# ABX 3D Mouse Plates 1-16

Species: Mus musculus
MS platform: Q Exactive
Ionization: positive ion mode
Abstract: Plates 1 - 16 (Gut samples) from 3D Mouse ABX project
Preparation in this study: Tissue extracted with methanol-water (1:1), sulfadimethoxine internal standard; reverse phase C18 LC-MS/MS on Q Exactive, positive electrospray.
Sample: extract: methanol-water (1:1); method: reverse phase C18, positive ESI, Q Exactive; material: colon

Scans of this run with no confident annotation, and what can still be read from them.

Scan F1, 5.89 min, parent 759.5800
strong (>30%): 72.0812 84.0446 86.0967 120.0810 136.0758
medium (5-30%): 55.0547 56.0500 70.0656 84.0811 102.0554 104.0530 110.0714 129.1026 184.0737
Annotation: Fragments with one fitting formula: 136.0758 C8H10NO+, 120.0810 C8H10N+, 110.0714 C5H8N3+, 102.0554 C4H8NO2+, 86.0967 C5H12N+, 84.0811 C5H10N+, 84.0446 C4H6NO+, 72.0812 C4H10N+, 70.0656 C4H8N+, 56.0500 C3H6N+, 55.0547 C4H7+. Commonly read as 136.0758 (tyrosine immonium), 120.0810 (phenylalanine immonium), 110.0714 (histidine immonium), though other structures fit.

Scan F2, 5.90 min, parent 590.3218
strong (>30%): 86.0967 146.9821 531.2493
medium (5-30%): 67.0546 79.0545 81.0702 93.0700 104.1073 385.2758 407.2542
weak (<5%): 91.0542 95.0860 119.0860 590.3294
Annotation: Tentatively the lipid LPC 22:6 (C30H50NO7P, [M+Na]+).
Peaks: 67.0546 C5H7+ | 79.0545 C6H7+ | 81.0702 C6H9+ | 86.0967 C5H12N+ | 91.0542 C7H7+ | 93.0700 C7H9+ | 95.0860 C7H11+ | 104.1073 C5H14NO+ | 119.0860 C9H11+ | 146.9821 C2H5NaO4P+ | 385.2758 C25H37O3+ | 407.2542 C18H41NaO6P+ (C12H9NO lost) | 531.2493 C27H41NaO7P+ (C3H9N lost) | 590.3294 C30H50NNaO7P+ precursor

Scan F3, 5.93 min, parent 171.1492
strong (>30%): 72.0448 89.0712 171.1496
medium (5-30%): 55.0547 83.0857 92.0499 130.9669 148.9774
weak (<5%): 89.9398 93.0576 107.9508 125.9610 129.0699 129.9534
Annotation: [M+H]+ of C9H18N2O; best candidate, uncertain: 3-Cyclohexyl-1,1-dimethylurea, CN(C)C(=O)NC1CCCCC1.
Peaks: 55.0547 C4H7+ (C5H12N2O lost) | 72.0448 C3H6NO+ (C6H13N lost) | 83.0857 C6H11+ (C3H8N2O lost) | 89.0712 C3H9N2O+ (C6H10 lost) | 92.0499 C6H6N+ (C3H13NO lost) | 171.1496 C9H19N2O+ precursor
Possible structures for C9H18N2O [M+H]+ (probability): 58% 3-Cyclohexyl-1,1-dimethylurea, CN(C)C(=O)NC1CCCCC1 | 42% not listed

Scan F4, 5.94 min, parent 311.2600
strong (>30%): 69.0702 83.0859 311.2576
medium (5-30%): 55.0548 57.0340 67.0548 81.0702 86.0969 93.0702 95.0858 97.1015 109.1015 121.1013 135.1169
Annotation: Fragments with one fitting formula: 135.1169 C10H15+, 121.1013 C9H13+, 109.1015 C8H13+, 97.1015 C7H13+, 95.0858 C7H11+, 93.0702 C7H9+, 86.0969 C5H12N+, 83.0859 C6H11+, 81.0702 C6H9+, 69.0702 C5H9+, 67.0548 C5H7+, 57.0340 C3H5O+, 55.0548 C4H7+. Commonly read as 86.0969 (leucine or isoleucine immonium), though other structures fit.

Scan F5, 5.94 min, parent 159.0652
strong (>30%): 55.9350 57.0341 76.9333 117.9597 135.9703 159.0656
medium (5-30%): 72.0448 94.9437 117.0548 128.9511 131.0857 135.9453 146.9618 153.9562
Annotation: Likely formula C7H10O4 ([M+H]+, ion C7H11O4+).

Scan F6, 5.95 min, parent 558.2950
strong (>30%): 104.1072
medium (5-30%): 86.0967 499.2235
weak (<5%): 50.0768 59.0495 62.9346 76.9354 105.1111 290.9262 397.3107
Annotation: Tentatively the lipid LPC 18:2 (C26H50NO7P, [M+K]+).
Peaks: 86.0967 C5H12N+ | 104.1072 C5H14NO+ | 499.2235 C23H41KO7P+ (C3H9N lost)

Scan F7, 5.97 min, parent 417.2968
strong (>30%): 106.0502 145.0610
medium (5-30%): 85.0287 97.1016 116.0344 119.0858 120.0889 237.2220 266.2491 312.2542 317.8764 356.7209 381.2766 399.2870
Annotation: Likely formula C21H40N2O6 ([M+H]+, ion C21H41N2O6+). A better scan would help confirm this.
Peaks: 85.0287 C4H5O2+ | 97.1016 C7H13+ | 106.0502 C3H8NO3+ | 116.0344 C4H6NO3+ | 119.0858 C9H11+ | 145.0610 C5H9N2O3+ | 237.2220 C16H29O+ (C5H12N2O5 lost) | 266.2491 C17H32NO+ (C4H9NO5 lost) | 312.2542 C18H34NO3+ (C3H7NO3 lost) | 381.2766 C21H37N2O4+ (2 H2O lost) | 399.2870 C21H39N2O5+ (H2O lost)
Possible structures for C21H40N2O6 [M+H]+ (probability): 9% CCCCCCCCCCCCCC(O)CC(=O)NCC(=O)NC(CO)C(=O)O (in silico) | 4% CC(C)CCCCCCCCCCC(O)CC(=O)NCC(=O)NC(CO)C(=O)O (in silico) | 87% not listed

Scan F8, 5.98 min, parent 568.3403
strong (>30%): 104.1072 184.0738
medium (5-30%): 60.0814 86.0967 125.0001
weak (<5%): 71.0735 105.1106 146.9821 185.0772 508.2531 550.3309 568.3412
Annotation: Tentatively the lipid LPC 22:6 (C30H50NO7P, [M+H]+).
Peaks: 60.0814 C3H10N+ | 86.0967 C5H12N+ | 104.1072 C5H14NO+ | 125.0001 C2H6O4P+ | 184.0738 C5H15NO4P+ | 568.3412 C30H51NO7P+ precursor
